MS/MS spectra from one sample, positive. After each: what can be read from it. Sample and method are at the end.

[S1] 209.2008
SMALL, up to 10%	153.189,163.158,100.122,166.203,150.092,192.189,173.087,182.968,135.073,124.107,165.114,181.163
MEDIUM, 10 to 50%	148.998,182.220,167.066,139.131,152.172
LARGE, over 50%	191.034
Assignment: The ion is C13H25N2+. This scan alone may not settle the call. Much of the strong signal is not assigned to this ion. Retention time: 89.1 min.

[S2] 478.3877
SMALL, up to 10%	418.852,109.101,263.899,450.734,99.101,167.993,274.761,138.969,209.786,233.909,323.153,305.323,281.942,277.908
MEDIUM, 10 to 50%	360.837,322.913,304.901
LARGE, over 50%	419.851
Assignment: Best ion formula, uncertain: C29H52NO4+. This scan alone may not settle the call. Much of the strong signal is not assigned to this ion. Retention time: 89.5 min.

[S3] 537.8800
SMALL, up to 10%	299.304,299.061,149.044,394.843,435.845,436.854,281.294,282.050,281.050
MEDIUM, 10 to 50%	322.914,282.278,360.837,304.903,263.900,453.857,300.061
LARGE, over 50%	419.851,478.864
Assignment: Likely inorganic or metal-containing ion. Estimated probability 0.80. Retention time: 89.0 min.

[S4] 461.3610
SMALL, up to 10%	109.101 [C8H13+],123.116 [C9H15+],407.458,121.101 [C9H13+],137.131,445.718,341.269,106.849,458.135,233.152,111.844,97.101,170.947,263.304,111.856,120.988
MEDIUM, 10 to 50%	461.364 [C29H49O4+ precursor]
LARGE, over 50%	149.023 [C8H5O3+]
Assignment: C29H49O4+; most likely C29H48O4 as [M+H]+. No structure assigned. This scan alone may not settle the call. Estimated probability 0.72. Retention time: 89.9 min.

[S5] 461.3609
SMALL, up to 10%	109.100,255.119,305.740,123.116,160.943,397.355,215.066,308.280,384.966,459.095,130.989,139.872,91.034,392.074,455.700,124.886,385.767
LARGE, over 50%	149.023 [C8H5O3+]
Assignment: Best ion formula, uncertain: C29H49O4+. The call may need more than this one scan. Estimated probability 0.61. Retention time: 88.8 min.

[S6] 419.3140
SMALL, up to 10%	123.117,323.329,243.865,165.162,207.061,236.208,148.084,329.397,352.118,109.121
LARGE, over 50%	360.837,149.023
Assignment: C26H43O4+; most likely C26H42O4 as [M+H]+. No structure assigned. Retention time: 89.8 min.

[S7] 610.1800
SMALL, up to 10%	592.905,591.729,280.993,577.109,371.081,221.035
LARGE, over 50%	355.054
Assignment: Likely siloxane background ion. This scan alone may not settle the call. Estimated probability 0.93. Retention time: 88.9 min.

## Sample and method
Sample origin: Homo sapiens
Acquired on: LTQ Orbitrap Velos
Run details: method: lipidomics LC-MS/MS, HSST3 column, positive mode; material: primary lung fibroblasts; treatment: icMERS-CoV infection; time: 0 h
Study: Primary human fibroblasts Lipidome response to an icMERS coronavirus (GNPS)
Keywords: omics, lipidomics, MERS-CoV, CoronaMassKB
